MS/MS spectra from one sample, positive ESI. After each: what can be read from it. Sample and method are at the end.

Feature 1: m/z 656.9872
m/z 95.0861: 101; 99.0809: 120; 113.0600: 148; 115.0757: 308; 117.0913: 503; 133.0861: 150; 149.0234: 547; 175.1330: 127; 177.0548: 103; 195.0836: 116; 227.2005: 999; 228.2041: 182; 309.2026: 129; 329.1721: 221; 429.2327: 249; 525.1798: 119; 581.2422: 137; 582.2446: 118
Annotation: Small ions: 117.0913 C6H13O2+, 115.0757 C6H11O2+, 113.0600 C6H9O2+, 99.0809 C6H11O+, 95.0861 C7H11+. Elutes at 1906 s.

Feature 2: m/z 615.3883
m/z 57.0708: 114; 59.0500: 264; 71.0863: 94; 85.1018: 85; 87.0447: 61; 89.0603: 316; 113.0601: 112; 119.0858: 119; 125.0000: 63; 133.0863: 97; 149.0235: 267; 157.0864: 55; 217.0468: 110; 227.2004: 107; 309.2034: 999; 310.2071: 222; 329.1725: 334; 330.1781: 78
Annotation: Small ions: 157.0864 C8H13O3+, 119.0858 C9H11+, 113.0601 C6H9O2+, 89.0603 C4H9O2+, 87.0447 C4H7O2+, 85.1018 C6H13+, 71.0863 C5H11+, 59.0500 C3H7O+. Elutes at 1908 s.

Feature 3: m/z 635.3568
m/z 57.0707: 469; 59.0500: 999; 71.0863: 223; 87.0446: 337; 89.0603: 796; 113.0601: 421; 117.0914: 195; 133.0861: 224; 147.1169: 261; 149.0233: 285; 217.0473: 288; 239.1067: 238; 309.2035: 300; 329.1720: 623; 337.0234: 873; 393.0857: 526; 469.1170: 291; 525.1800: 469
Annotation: Small ions: 147.1169 C11H15+, 117.0914 C6H13O2+, 113.0601 C6H9O2+, 89.0603 C4H9O2+, 87.0446 C4H7O2+, 71.0863 C5H11+, 59.0500 C3H7O+. Elutes at 1907 s.

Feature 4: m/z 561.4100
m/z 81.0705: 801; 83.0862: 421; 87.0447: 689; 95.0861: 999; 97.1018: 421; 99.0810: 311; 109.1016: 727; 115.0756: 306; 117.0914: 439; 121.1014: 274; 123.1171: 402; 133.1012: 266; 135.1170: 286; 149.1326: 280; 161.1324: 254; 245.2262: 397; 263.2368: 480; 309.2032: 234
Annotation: Small ions: 123.1171 C9H15+, 117.0914 C6H13O2+, 109.1016 C8H13+, 97.1018 C7H13+, 95.0861 C7H11+, 87.0447 C4H7O2+, 83.0862 C6H11+, 81.0705 C6H9+. Elutes at 1908 s.

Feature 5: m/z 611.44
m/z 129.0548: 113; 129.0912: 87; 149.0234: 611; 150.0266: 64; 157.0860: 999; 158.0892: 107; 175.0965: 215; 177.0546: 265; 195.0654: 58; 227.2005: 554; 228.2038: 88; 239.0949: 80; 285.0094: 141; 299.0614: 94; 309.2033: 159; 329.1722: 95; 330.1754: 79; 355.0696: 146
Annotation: Small ions: 129.0912 C7H13O2+, 129.0548 C6H9O3+. Elutes at 1907 s.

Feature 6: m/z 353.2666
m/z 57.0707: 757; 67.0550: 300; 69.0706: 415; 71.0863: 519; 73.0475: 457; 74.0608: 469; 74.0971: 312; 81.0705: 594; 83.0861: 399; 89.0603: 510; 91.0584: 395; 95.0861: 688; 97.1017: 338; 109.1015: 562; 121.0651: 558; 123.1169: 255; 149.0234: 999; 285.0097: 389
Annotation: Small ions: 121.0651 C8H9O+, 109.1015 C8H13+, 95.0861 C7H11+, 89.0603 C4H9O2+, 81.0705 C6H9+, 74.0608 C3H8NO+, 71.0863 C5H11+, 57.0707 C4H9+. Elutes at 1907 s.

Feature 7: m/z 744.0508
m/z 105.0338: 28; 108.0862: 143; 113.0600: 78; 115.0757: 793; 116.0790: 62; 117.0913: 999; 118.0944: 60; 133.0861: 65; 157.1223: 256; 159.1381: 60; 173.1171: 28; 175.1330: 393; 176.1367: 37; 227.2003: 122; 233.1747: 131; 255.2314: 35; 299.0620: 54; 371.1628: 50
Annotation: Small ions: 117.0913 C6H13O2+, 115.0757 C6H11O2+, 113.0600 C6H9O2+. Elutes at 1906 s.

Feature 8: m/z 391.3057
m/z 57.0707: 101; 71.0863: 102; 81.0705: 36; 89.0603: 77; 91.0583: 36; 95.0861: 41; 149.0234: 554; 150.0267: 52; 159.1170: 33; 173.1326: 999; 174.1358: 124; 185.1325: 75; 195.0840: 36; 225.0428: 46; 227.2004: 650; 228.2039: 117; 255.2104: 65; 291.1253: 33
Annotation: Small ions: 89.0603 C4H9O2+, 71.0863 C5H11+, 57.0707 C4H9+. Elutes at 1908 s.

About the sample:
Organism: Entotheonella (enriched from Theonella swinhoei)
Acquired on: Q Exactive
Study: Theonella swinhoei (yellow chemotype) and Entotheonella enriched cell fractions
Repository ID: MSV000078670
